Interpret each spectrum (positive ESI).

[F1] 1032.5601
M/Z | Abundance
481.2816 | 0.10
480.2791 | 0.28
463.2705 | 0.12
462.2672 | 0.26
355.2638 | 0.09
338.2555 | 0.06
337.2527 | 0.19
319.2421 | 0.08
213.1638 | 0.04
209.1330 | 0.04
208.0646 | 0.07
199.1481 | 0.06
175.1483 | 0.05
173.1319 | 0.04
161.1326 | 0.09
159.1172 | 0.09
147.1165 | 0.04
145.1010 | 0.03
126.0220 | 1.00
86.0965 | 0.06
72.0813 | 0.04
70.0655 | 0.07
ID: Fragments with one fitting formula: 161.1326 C12H17+, 159.1172 C12H15+, 86.0965 C5H12N+, 70.0655 C4H8N+. Formula: undetermined. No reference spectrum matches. Elutes at 3.7 min.

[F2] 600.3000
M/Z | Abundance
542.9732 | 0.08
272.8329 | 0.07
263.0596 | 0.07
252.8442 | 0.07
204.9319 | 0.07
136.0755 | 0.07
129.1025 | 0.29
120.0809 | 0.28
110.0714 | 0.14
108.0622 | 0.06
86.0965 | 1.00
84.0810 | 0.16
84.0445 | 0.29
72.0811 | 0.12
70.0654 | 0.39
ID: Fragments with one fitting formula: 120.0809 C8H10N+, 86.0965 C5H12N+, 84.0810 C5H10N+, 84.0445 C4H6NO+, 70.0654 C4H8N+. Formula candidates: C42H38N3O+ 0.55. The first would be C42H37N3O as [M+H]+. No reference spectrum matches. Elutes at 4.7 min.

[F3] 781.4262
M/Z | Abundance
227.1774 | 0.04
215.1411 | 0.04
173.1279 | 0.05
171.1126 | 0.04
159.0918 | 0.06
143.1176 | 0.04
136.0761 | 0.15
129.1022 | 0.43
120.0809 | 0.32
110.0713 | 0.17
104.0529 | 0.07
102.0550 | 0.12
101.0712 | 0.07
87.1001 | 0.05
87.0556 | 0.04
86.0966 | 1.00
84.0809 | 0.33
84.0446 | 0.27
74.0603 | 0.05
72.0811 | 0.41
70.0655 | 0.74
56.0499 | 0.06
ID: Fragments with one fitting formula: 120.0809 C8H10N+, 86.0966 C5H12N+, 84.0809 C5H10N+, 72.0811 C4H10N+, 70.0655 C4H8N+. Formula: undetermined. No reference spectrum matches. Elutes at 4.1 min.

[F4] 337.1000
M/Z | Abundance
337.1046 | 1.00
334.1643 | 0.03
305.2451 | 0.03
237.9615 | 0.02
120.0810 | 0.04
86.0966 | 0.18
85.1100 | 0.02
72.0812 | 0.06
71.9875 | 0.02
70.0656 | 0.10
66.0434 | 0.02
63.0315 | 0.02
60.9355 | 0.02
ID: Fragments with one fitting formula: 120.0810 C8H10N+, 86.0966 C5H12N+, 72.0812 C4H10N+, 70.0656 C4H8N+. Formula candidates: C19H17N2O2S+ 0.44; C13H18N2NaO7+ 0.34. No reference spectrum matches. Elutes at 3.5 min.

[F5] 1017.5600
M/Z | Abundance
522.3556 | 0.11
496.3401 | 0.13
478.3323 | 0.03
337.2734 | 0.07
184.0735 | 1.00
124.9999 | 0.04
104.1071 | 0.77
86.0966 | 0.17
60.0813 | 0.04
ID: Fragments with one fitting formula: 104.1071 C5H14NO+, 86.0966 C5H12N+. Formula: undetermined. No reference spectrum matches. Elutes at 6.4 min.

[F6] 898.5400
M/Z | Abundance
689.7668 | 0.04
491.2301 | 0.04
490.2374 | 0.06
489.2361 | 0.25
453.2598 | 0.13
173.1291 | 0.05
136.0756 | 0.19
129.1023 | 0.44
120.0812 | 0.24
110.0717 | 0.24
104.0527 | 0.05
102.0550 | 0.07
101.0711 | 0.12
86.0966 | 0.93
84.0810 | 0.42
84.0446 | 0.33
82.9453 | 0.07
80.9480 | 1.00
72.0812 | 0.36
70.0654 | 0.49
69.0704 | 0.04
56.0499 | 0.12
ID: Fragments with one fitting formula: 86.0966 C5H12N+, 84.0810 C5H10N+, 84.0446 C4H6NO+, 72.0812 C4H10N+, 70.0654 C4H8N+. Formula: undetermined. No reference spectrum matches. Elutes at 5.0 min.

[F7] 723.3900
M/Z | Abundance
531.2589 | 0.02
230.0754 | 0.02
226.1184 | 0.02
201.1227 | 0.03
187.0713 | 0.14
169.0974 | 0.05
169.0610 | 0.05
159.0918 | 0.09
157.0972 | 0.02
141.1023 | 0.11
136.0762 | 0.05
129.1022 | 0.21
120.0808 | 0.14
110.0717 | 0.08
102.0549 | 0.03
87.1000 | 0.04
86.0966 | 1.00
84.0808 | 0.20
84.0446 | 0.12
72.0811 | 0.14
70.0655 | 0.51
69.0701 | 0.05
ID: Fragments with one fitting formula: 120.0808 C8H10N+, 86.0966 C5H12N+, 84.0808 C5H10N+, 72.0811 C4H10N+, 70.0655 C4H8N+. Formula: undetermined. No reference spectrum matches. Elutes at 4.1 min.

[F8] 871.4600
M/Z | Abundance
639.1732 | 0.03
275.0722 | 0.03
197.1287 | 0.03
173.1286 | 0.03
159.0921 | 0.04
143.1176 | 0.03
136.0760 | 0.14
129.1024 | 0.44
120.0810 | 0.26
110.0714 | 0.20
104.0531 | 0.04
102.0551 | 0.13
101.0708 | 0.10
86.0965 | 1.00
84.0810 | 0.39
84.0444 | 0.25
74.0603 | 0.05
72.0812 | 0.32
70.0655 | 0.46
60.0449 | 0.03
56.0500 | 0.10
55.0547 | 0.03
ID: Fragments with one fitting formula: 120.0810 C8H10N+, 86.0965 C5H12N+, 84.0810 C5H10N+, 72.0812 C4H10N+, 70.0655 C4H8N+. Formula: undetermined. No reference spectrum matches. Elutes at 4.5 min.

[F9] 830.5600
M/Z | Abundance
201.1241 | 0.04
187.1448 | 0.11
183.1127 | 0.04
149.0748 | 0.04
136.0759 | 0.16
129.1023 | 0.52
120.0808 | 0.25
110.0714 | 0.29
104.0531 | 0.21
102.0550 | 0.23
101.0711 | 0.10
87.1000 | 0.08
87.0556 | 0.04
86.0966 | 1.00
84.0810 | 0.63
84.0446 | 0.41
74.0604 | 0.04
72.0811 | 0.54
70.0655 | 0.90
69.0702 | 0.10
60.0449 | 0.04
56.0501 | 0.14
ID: Fragments with one fitting formula: 86.0966 C5H12N+, 84.0810 C5H10N+, 84.0446 C4H6NO+, 72.0811 C4H10N+, 70.0655 C4H8N+. Formula: undetermined. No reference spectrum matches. Elutes at 5.0 min.

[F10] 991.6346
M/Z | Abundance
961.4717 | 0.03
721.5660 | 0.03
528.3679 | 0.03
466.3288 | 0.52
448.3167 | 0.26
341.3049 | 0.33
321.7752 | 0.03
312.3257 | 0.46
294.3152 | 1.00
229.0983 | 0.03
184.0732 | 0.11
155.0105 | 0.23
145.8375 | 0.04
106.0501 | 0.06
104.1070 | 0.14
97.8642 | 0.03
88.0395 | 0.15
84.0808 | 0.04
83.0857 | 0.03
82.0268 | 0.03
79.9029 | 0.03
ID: Fragments with one fitting formula: 106.0501 C3H8NO3+, 104.1070 C5H14NO+, 88.0395 C3H6NO2+. Formula: undetermined. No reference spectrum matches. Elutes at 7.0 min.

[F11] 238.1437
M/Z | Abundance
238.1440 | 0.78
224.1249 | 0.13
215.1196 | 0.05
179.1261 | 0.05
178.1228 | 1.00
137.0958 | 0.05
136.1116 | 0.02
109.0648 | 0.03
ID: Neutral losses: C2H4O2 to 178.1228. Likely formula C13H19NO3 ([M+H]+, ion C13H20NO3+). Elutes at 4.7 min.

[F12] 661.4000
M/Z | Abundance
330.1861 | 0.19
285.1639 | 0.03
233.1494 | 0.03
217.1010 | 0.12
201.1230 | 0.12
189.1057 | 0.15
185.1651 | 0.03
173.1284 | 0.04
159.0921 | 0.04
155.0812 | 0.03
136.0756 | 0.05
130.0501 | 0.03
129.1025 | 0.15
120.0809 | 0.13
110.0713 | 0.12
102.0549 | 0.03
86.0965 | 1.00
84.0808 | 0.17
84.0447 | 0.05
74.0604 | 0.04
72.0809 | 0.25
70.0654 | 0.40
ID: Fragments with one fitting formula: 120.0809 C8H10N+, 86.0965 C5H12N+, 84.0808 C5H10N+, 72.0809 C4H10N+, 70.0654 C4H8N+. Formula candidates: C43H53N2O4+ 0.12. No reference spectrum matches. Elutes at 3.8 min.

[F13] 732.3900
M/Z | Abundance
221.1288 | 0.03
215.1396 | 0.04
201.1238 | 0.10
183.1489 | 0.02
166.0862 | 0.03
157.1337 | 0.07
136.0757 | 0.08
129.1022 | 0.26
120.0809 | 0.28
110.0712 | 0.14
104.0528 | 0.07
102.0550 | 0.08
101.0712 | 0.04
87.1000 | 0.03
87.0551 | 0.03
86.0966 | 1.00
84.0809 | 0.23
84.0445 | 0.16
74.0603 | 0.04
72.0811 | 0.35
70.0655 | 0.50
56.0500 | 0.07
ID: Fragments with one fitting formula: 120.0809 C8H10N+, 86.0966 C5H12N+, 84.0809 C5H10N+, 72.0811 C4H10N+, 70.0655 C4H8N+. Formula: undetermined. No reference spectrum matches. Elutes at 3.9 min.

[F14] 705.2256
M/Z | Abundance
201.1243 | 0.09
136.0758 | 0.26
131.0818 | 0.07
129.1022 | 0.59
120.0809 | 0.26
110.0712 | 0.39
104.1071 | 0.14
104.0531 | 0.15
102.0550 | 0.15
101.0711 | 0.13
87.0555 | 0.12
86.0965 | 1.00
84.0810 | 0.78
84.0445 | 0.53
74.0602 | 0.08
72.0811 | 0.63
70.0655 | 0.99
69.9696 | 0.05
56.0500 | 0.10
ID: Fragments with one fitting formula: 86.0965 C5H12N+, 84.0810 C5H10N+, 84.0445 C4H6NO+, 72.0811 C4H10N+, 70.0655 C4H8N+. Formula: undetermined. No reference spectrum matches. Elutes at 5.8 min.

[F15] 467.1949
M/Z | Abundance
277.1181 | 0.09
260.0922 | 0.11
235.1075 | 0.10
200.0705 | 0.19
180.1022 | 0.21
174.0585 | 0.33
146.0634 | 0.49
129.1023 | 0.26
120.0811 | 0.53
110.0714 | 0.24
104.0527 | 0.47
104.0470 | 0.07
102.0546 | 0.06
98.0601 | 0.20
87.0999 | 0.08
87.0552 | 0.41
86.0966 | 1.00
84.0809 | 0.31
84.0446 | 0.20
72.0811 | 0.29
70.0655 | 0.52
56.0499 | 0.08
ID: Fragments with one fitting formula: 120.0811 C8H10N+, 87.0552 C3H7N2O+, 86.0966 C5H12N+, 84.0809 C5H10N+, 70.0655 C4H8N+. Formula candidates: C21H31N4O6S+ 0.09. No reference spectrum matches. Elutes at 3.7 min.

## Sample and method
Source: Mus musculus
Instrument: Q Exactive
Preparation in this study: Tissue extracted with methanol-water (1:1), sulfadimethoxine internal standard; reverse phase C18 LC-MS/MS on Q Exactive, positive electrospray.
Extract: methanol-water (1:1)
Method: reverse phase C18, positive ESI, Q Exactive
Dataset: ABX 3D Mouse Plates 1-16
